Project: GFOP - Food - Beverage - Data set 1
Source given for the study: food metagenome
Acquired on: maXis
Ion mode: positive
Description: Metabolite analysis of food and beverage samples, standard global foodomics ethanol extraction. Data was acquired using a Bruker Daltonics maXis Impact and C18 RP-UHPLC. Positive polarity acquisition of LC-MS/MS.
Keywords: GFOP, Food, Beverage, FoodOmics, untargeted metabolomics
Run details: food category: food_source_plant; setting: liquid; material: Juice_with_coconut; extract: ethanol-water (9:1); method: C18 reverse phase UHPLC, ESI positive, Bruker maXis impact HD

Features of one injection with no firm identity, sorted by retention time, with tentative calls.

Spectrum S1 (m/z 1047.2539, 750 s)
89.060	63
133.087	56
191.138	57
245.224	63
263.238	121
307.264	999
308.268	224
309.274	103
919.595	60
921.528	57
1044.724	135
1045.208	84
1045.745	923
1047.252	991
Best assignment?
Low-mass fragments fit 89.060 C4H9O2+. No formula scored well. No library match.

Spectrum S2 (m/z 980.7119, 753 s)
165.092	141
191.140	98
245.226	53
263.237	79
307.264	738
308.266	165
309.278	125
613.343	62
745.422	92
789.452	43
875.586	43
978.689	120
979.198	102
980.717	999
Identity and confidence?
Low-mass fragments fit 165.092 C10H13O2+. No formula scored well. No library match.

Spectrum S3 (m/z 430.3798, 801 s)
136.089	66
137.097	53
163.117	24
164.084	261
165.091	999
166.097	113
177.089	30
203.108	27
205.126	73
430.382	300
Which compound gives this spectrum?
Low-mass fragments fit 137.097 C9H13O+. Formula candidates: C27H48N3O+, score 0.17. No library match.

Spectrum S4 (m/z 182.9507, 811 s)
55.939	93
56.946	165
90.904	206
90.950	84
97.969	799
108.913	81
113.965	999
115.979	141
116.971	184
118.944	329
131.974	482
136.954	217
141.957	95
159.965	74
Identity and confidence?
Reads as inorganic or metal-containing ion.
